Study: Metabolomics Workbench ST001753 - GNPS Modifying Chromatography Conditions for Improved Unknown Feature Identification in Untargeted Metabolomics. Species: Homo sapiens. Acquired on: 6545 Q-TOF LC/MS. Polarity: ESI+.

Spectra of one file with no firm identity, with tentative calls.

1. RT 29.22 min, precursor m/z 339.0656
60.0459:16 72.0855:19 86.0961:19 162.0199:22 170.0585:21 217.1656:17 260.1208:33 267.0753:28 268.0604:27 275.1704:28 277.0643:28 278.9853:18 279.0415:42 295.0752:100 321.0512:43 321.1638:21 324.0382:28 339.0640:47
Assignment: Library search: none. Formula: undetermined. Losses from the precursor: CO2 to 295.0752. Low-mass fragments fit 86.0961 C5H12N+. Often a marker: 86.0961 (leucine or isoleucine immonium); isomers are possible.

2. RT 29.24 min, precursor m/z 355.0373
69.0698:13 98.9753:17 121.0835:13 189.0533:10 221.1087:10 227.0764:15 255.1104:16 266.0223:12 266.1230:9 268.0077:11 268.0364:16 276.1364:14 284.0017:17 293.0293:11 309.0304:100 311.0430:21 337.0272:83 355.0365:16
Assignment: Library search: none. Formula: undetermined. Losses from the precursor: H2O to 337.0272. Low-mass fragments fit 69.0698 C5H9+.

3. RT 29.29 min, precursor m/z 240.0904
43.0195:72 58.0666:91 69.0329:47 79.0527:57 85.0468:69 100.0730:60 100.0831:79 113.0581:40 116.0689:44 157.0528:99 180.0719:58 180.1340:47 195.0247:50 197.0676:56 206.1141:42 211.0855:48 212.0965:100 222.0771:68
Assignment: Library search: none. Formula: undetermined. Losses from the precursor: CO to 212.0965.

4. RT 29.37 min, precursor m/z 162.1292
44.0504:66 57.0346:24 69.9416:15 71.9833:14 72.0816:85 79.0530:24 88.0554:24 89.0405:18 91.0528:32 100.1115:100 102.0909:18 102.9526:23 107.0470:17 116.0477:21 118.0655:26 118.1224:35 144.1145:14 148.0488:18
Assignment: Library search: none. Formula: undetermined. Low-mass fragments fit 118.0655 C8H8N+, 100.1115 C6H14N+.

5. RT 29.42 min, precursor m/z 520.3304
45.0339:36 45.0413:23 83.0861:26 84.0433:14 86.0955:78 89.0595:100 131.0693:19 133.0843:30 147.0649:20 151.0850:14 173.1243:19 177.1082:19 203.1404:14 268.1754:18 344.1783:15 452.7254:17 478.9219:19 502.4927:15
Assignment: Tentative composition C22H50NO12+.

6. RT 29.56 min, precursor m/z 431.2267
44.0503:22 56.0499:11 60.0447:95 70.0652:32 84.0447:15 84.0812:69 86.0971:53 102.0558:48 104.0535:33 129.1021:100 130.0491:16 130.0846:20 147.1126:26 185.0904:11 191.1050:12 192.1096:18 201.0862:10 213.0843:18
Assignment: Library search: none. Formula: undetermined. Low-mass fragments fit 147.1126 C6H15N2O2+, 130.0491 C5H8NO3+, 129.1021 C6H13N2O+, 86.0971 C5H12N+, 84.0812 C5H10N+, 84.0447 C4H6NO+, 70.0652 C4H8N+, 60.0447 C2H6NO+, 56.0499 C3H6N+. Often a marker: 86.0971 (leucine or isoleucine immonium), 84.0812 (lysine or pipecolate immonium), 70.0652 (proline immonium); isomers are possible.

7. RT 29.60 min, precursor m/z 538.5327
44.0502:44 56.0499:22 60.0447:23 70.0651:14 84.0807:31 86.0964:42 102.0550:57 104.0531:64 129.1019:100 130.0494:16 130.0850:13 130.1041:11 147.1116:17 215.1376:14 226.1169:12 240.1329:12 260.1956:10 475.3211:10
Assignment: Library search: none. Formula: undetermined. Low-mass fragments fit 130.0494 C5H8NO3+, 102.0550 C4H8NO2+, 86.0964 C5H12N+, 84.0807 C5H10N+, 70.0651 C4H8N+, 60.0447 C2H6NO+, 56.0499 C3H6N+, 44.0502 C2H6N+. Often a marker: 86.0964 (leucine or isoleucine immonium), 84.0807 (lysine or pipecolate immonium); isomers are possible.

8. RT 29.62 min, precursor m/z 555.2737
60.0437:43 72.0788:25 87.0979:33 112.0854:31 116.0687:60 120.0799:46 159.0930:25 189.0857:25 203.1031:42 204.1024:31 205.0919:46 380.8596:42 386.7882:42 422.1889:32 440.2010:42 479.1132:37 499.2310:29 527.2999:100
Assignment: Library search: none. Formula: undetermined. Low-mass fragments fit 120.0799 C8H10N+, 60.0437 C2H6NO+. Often a marker: 120.0799 (phenylalanine immonium); isomers are possible.

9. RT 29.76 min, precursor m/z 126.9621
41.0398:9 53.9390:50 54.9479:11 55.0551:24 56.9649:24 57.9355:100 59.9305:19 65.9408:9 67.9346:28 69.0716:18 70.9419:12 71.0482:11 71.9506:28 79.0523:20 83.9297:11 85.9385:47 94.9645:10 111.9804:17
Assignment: Likely inorganic or metal-containing ion. Confidence 0.65.

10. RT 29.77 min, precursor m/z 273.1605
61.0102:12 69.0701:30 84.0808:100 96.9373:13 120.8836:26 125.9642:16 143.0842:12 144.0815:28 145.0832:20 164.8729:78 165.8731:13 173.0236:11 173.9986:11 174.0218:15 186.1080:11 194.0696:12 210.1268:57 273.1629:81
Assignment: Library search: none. Formula: undetermined. Low-mass fragments fit 84.0808 C5H10N+, 69.0701 C5H9+. Often a marker: 84.0808 (lysine or pipecolate immonium); isomers are possible.

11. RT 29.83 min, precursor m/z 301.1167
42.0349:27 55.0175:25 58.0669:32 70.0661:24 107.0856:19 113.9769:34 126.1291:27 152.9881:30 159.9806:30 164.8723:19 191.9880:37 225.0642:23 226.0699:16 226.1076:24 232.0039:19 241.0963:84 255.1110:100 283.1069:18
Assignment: Tentative composition C16H17N2O4+.

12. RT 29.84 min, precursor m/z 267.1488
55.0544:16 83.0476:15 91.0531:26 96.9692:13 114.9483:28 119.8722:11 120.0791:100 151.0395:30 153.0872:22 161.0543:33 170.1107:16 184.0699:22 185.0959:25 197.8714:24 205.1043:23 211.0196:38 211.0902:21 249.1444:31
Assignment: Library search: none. Formula: undetermined. Low-mass fragments fit 55.0544 C4H7+.

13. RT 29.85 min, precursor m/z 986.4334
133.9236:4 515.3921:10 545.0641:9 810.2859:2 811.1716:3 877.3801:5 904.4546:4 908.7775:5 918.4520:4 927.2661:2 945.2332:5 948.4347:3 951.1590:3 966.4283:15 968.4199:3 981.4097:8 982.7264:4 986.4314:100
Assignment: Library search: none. Formula: undetermined. Losses from the precursor: HF to 966.4283.

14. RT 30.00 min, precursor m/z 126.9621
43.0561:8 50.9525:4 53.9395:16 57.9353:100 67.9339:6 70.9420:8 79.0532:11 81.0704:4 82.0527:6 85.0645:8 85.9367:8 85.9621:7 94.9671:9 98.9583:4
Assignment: Likely inorganic or metal-containing ion. Confidence 0.80.

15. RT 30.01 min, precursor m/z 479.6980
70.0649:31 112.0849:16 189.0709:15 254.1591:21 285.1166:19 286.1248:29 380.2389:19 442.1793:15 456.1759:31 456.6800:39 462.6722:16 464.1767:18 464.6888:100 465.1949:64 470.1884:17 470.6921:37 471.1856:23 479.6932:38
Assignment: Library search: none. Formula: undetermined. Losses from the precursor: NH3 to 462.6722. Low-mass fragments fit 70.0649 C4H8N+. Often a marker: 70.0649 (proline immonium); isomers are possible.

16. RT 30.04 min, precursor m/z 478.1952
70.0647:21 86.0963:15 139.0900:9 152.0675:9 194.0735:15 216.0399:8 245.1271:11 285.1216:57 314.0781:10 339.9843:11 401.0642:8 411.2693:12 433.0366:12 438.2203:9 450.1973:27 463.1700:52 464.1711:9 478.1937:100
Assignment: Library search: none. Formula: undetermined. Low-mass fragments fit 86.0963 C5H12N+, 70.0647 C4H8N+. Often a marker: 86.0963 (leucine or isoleucine immonium), 70.0647 (proline immonium); isomers are possible.

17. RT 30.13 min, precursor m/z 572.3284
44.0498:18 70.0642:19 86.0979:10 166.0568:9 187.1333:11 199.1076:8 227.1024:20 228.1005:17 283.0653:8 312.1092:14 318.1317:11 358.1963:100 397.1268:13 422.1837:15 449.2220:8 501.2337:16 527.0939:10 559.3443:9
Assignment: Tentative composition C26H46N5O9+. Confidence 0.57.
Assigned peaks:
  449.2220 = C18H33N4O9+ loss of C8H13N
  358.1963 = C16H28N3O6+
  318.1317 = C14H22O8+•
  312.1092 = C15H14N5O3+
  227.1024 = C10H15N2O4+
  199.1076 = C9H15N2O3+
  187.1333 = C10H19O3+
  70.0642 = C4H8N+
  44.0498 = C2H6N+

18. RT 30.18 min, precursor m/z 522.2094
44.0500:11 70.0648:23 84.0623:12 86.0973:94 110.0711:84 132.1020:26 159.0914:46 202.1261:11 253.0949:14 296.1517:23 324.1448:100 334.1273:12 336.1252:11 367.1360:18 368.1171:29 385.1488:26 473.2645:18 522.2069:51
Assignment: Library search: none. Formula: undetermined. Low-mass fragments fit 159.0914 C10H11N2+, 132.1020 C6H14NO2+, 110.0711 C5H8N3+, 70.0648 C4H8N+, 44.0500 C2H6N+. Often a marker: 159.0914 (tryptophan immonium), 110.0711 (histidine immonium), 70.0648 (proline immonium); isomers are possible.

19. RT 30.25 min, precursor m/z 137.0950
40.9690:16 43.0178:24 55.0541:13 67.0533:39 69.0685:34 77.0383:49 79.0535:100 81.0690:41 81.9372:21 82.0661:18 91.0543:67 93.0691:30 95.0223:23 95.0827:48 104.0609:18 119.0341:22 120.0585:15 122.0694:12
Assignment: Tentative composition C9H13O+. Confidence 0.81.
Assigned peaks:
  93.0691 = C7H9+ loss of C2H4O
  91.0543 = C7H7+ loss of C2H6O
  81.0690 = C6H9+ loss of C3H4O
  79.0535 = C6H7+ loss of C3H6O
  77.0383 = C6H5+ loss of C3H8O
  67.0533 = C5H7+ loss of C4H6O
  55.0541 = C4H7+ loss of C5H6O
  43.0178 = C2H3O+ loss of C7H10

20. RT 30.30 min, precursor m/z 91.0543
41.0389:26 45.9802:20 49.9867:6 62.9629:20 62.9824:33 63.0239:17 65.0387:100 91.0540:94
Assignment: Tentative composition C7H7+. Possibly formed in the source. Confidence 0.71.
Assigned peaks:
  91.0540 = C7H7+ precursor
  65.0387 = C5H5+ loss of C2H2
  41.0389 = C3H5+ loss of C4H2

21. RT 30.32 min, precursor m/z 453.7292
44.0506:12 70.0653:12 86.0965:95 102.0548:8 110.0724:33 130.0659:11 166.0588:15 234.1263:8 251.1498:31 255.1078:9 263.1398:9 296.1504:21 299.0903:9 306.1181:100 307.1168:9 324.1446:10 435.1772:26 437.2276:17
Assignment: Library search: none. Formula: undetermined. Low-mass fragments fit 102.0548 C4H8NO2+, 86.0965 C5H12N+, 70.0653 C4H8N+. Often a marker: 86.0965 (leucine or isoleucine immonium); isomers are possible.

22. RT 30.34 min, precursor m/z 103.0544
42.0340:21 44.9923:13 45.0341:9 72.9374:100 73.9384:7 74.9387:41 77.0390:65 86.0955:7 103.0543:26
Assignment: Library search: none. Formula: undetermined. Low-mass fragments fit 77.0390 C6H5+.

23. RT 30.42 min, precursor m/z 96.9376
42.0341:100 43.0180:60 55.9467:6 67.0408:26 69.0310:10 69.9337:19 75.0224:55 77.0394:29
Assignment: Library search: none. Formula: undetermined.

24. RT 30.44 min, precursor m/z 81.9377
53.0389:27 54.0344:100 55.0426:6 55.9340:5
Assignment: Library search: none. Formula: undetermined.

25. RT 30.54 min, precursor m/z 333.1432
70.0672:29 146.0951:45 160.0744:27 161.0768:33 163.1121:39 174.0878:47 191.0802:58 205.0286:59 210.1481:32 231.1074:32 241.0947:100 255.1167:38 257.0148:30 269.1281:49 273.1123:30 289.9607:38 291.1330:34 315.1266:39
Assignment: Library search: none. Formula: undetermined. Losses from the precursor: C2H2O to 291.1330, CH2O2 + H2O to 269.1281. Low-mass fragments fit 163.1121 C11H15O+.
